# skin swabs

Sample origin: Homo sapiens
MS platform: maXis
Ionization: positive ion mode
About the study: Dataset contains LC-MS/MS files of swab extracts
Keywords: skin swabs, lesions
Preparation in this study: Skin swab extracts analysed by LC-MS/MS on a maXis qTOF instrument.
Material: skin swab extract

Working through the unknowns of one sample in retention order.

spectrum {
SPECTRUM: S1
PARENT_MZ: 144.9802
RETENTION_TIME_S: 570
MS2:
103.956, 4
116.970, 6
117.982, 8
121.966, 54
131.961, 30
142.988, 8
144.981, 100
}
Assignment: Probably not a sample metabolite as such: iron adduct ion, FeC3H7NO2+. This scan alone may not settle the call.

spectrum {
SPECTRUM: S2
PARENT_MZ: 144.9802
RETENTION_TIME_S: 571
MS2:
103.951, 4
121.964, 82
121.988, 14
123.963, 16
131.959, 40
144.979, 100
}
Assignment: Probably not a sample metabolite as such: iron adduct ion, FeC3H7NO2+. This scan alone may not settle the call.

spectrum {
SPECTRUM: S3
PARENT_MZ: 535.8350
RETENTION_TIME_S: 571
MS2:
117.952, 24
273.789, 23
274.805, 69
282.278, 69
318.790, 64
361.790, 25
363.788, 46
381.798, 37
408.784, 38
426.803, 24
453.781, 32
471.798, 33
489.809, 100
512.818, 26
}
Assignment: Unknown.

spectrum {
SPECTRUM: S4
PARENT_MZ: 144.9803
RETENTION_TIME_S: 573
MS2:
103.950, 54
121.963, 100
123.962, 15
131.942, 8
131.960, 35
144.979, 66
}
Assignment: Reads as inorganic or metal-containing ion.

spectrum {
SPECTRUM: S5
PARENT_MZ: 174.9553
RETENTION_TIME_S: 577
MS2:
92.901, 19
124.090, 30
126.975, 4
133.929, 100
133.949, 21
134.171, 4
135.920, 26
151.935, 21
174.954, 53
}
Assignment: Reads as inorganic or metal-containing ion.

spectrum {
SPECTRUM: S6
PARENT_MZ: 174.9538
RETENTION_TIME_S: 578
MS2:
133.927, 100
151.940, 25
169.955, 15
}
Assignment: Reads as inorganic or metal-containing ion.

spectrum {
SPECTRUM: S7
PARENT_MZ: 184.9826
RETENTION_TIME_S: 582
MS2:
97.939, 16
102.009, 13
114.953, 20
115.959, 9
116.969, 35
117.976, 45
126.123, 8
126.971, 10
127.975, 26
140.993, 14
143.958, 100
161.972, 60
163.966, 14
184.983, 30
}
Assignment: Reads as inorganic or metal-containing ion.

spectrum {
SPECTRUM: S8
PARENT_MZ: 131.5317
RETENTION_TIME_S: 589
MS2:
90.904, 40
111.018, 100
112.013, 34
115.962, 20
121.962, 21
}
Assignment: Reads as inorganic or metal-containing ion. This scan alone may not settle the call.

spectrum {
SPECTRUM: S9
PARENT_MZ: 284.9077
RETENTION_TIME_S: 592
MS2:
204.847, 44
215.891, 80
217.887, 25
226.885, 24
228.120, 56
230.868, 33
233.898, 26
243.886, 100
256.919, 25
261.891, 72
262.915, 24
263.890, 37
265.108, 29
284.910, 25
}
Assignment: Reads as inorganic or metal-containing ion. This scan alone may not settle the call.

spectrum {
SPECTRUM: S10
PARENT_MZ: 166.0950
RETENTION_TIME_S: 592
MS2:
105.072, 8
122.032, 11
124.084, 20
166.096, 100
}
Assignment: Best ion formula, uncertain: C6H13N3NaO+.

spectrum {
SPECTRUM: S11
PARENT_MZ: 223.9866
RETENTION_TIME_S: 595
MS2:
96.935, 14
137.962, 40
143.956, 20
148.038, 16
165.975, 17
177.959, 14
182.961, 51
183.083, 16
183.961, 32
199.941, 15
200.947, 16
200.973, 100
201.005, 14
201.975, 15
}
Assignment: Reads as inorganic or metal-containing ion. This scan alone may not settle the call.

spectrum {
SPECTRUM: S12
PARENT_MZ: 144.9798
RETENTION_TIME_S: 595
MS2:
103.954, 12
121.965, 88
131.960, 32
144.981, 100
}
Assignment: Reads as inorganic or metal-containing ion.

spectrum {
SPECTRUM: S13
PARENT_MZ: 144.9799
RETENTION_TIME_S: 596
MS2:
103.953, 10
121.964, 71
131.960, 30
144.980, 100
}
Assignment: Reads as inorganic or metal-containing ion.

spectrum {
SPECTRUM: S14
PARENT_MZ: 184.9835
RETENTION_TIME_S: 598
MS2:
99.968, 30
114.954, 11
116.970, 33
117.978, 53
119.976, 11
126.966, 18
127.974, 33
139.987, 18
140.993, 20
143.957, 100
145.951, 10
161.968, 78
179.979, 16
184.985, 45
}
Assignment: Reads as inorganic or metal-containing ion.

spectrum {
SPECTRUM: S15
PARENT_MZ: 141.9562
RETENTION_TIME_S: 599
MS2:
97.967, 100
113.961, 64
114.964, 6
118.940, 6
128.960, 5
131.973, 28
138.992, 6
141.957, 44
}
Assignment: Reads as inorganic or metal-containing ion.

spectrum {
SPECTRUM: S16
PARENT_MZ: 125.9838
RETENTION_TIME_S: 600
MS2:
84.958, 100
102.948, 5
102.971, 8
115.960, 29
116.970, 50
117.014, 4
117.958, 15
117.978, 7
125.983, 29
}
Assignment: Reads as inorganic or metal-containing ion.
